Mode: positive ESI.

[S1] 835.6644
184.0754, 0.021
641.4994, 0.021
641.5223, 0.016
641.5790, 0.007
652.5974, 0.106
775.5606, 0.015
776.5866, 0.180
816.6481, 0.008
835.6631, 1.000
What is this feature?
Composition C47H93N2NaO6P+; not identified further. Retention time: 7.7 min.

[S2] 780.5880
294.3146, 0.016
307.2985, 0.023
389.3040, 0.598 (C25H41O3+)
392.2908, 0.265 (C20H43NO4P+)
466.3278, 0.011
512.3121, 0.042 (C27H47NO6P+)
639.5668, 0.198
762.5759, 0.020
778.0885, 0.009
780.5858, 1.000 (C45H83NO7P+ (precursor))
What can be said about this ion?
A weak lead: PE O-40:5, C45H82NO7P, [M+H]+. Estimated probability 0.52. Retention time: 7.7 min.

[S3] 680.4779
383.1415, 0.012
439.1996, 0.052
495.2638, 0.214 (C30H40O4P+)
551.3259, 0.253 (C34H48O4P+)
607.3879, 0.376 (C38H56O4P+ (loss of C4H11N))
663.4506, 1.000 (C42H64O4P+ (loss of NH3))
680.4756, 0.112 (C42H67NO4P+ (precursor))
What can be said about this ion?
[M+NH4]+ of C42H63O4P; probably Tris(2,4-di-tert-butylphenyl)phosphate, CC(C)(C)c1ccc(OP(=O)(Oc2ccc(C(C)(C)C)cc2C(C)(C)C)Oc2ccc(C(C)(C)C)cc2C(C)(C)C)c(C(C)(C)C)c1 or a near isomer. Class: Organic phosphoric acids and derivatives. Estimated probability 0.78. Retention time: 7.7 min.
Ranked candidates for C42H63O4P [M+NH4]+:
36% Tris(2,4-di-tert-butylphenyl)phosphate, CC(C)(C)c1ccc(OP(=O)(Oc2ccc(C(C)(C)C)cc2C(C)(C)C)Oc2ccc(C(C)(C)C)cc2C(C)(C)C)c(C(C)(C)C)c1
4% tris(3,5-ditert-butylphenyl) phosphate, CC(C)(C)c1cc(OP(=O)(Oc2cc(C(C)(C)C)cc(C(C)(C)C)c2)Oc2cc(C(C)(C)C)cc(C(C)(C)C)c2)cc(C(C)(C)C)c1
60% something else

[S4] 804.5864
184.0727, 0.005
294.3151, 0.008
307.2956, 0.012
392.2914, 0.100 (C20H43NO4P+)
413.3035, 0.235
466.3170, 0.006
536.3113, 0.017 (C29H47NO6P+)
663.5605, 0.044
663.5825, 0.034 (C42H80O3P+)
742.5003, 0.010
744.4965, 0.007
804.5847, 1.000 (C47H83NO7P+ (precursor))
What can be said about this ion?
A weak lead: PE O-42:7, C47H82NO7P, [M+H]+. Estimated probability 0.62. Retention time: 7.6 min.

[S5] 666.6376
195.0409, 0.006
264.2733, 0.010
265.2729, 0.013
311.2940, 0.276 (C20H39O2+)
339.3256, 0.005
548.5460, 0.006
549.5473, 0.037
566.5431, 0.007
567.5531, 0.013 (C40H71O+ (loss of C2H13NO3))
664.5129, 0.007
666.6371, 1.000 (C42H84NO4+ (precursor))
Identity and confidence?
Tentative composition C42H84NO4+. Class: Fatty Acyls. Estimated probability 0.84. Retention time: 7.5 min.
Ranked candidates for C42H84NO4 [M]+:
16% dimethylbis[2-(octadecanoyloxy)ethyl]azanium, CCCCCCCCCCCCCCCCCC(=O)OCC[N+](C)(C)CCOC(=O)CCCCCCCCCCCCCCCCC
84% something else

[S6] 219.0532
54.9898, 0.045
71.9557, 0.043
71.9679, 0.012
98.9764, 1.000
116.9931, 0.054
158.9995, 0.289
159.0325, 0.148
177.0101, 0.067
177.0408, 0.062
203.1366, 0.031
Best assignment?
Reads as metal adduct ion. Estimated probability 0.60. Retention time: 8.0 min.

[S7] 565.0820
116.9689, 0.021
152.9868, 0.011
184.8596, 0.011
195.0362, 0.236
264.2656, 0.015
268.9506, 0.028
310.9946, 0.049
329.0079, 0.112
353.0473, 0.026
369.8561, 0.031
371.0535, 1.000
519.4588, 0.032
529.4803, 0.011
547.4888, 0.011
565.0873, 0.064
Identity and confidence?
Ranked ion formulas (unconfirmed): C16H27N2O16P2+ (73% of fragment height). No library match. Retention time: 7.5 min.

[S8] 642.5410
59.0636, 0.027
116.9675, 0.030
195.0349, 0.181
196.0348, 0.033
240.2689, 0.011
253.0848, 0.022
254.0882, 0.013
293.2292, 0.029
371.0633, 0.024
372.0559, 0.115
383.3377, 0.033
385.2739, 1.000 (C25H37O3+)
389.0615, 0.086
390.0469, 0.025
390.0681, 0.058
430.0948, 0.026
448.4523, 0.018
566.0953, 0.090
584.0907, 0.054
607.5536, 0.021
625.5072, 0.073
Annotation?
Likely formula C41H68O4 ([M+NH4]+, ion C41H72NO4+). Class: Glycerolipids. A better scan would help confirm this. Estimated probability 0.89. Retention time: 8.0 min.

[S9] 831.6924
124.9995, 0.040
184.0737, 0.768 (C5H15NO4P+)
632.5618, 0.051
664.5211, 0.039
690.6863, 0.053
729.4941, 0.055
751.4607, 0.028
771.5716, 0.080
771.5966, 0.302
772.6304, 0.098
773.3957, 0.061
773.4588, 0.028
773.5707, 0.042
773.6178, 1.000 (C43H86N2O7P+ (loss of C4H10))
Best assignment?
Tentative composition C47H96N2O7P+. Estimated probability 0.65. Retention time: 7.5 min.

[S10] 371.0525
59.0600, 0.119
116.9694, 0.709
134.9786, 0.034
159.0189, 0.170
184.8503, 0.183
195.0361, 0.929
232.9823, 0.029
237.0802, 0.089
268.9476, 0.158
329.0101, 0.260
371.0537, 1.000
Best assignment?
Reads as metal adduct ion. Estimated probability 0.78. Retention time: 7.4 min.

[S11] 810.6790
184.0703, 0.124
217.0162, 0.128
264.2680, 0.158 (C18H34N+)
282.2811, 0.012
392.2897, 0.020
393.2916, 0.029
418.3351, 0.025
419.3522, 0.020
537.4214, 0.017
603.5424, 0.012
605.5384, 0.018
612.6055, 0.083 (C42H78NO+)
616.5619, 1.000
625.5237, 0.062
627.5121, 0.031
627.5377, 0.021
630.6195, 0.433 (C42H80NO2+)
648.6106, 0.073 (C45H78NO+)
648.6326, 0.013
694.7324, 0.013
695.4859, 0.019
723.4747, 0.011
751.5278, 0.101
792.6627, 0.819
810.6695, 0.659
What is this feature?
A weak lead: HexCer 42:2;O2, C48H91NO8, [M+H]+. A better scan would help confirm this. Estimated probability 0.50. Retention time: 8.0 min.

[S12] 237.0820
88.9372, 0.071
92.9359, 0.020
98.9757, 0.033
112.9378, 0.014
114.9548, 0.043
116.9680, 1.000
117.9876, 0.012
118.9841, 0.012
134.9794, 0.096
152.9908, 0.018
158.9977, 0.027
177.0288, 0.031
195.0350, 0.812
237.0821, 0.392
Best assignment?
Likely calcium adduct ion: CaC8H21O3S+. Estimated probability 0.93. Retention time: 7.4 min.

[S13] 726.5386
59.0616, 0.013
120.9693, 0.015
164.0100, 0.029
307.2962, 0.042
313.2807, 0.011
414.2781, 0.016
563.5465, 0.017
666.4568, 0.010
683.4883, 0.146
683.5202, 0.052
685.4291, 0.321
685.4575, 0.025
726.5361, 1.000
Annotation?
Tentative composition C39H78NNaO7P+. Retention time: 7.7 min.

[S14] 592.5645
250.2528, 0.058 (C17H32N+)
262.2521, 0.651 (C18H32N+)
280.2615, 0.108 (C18H34NO+)
312.3306, 0.012
534.3547, 0.028
544.5396, 0.031
556.5399, 0.127
574.5519, 1.000 (C38H72NO2+ (loss of H2O))
592.5662, 0.253 (C38H74NO3+ (precursor))
Which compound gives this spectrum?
A weak lead: Cer 38:2;O2, C38H73NO3, [M+H]+. Estimated probability 0.59. Retention time: 7.6 min.

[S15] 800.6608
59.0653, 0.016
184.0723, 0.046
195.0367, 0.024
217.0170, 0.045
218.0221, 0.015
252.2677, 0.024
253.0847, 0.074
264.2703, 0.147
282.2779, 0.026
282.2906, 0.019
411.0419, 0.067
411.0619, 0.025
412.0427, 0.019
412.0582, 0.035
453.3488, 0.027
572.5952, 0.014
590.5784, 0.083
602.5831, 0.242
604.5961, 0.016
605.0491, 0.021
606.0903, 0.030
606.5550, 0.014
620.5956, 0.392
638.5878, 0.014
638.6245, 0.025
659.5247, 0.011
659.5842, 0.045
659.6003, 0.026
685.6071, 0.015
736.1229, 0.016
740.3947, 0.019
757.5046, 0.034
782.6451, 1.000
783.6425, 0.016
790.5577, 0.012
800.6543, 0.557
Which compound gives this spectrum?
Neutral losses: C6H12O6 to 620.5956. No confident formula. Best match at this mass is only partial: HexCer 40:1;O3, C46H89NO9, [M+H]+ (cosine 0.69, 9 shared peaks). Retention time: 7.8 min.

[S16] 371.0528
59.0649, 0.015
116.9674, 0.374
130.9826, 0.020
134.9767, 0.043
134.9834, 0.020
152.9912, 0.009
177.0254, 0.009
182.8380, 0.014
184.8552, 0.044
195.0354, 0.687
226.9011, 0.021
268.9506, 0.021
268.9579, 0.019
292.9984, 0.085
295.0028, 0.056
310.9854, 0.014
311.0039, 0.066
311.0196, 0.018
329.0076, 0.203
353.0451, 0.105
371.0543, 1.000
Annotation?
Reads as metal adduct ion. Estimated probability 0.78. Retention time: 7.9 min.

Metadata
Source: Mus musculus
This injection: genotype: db/m control; method: positive ion mode; health: control; material: Retina
Study: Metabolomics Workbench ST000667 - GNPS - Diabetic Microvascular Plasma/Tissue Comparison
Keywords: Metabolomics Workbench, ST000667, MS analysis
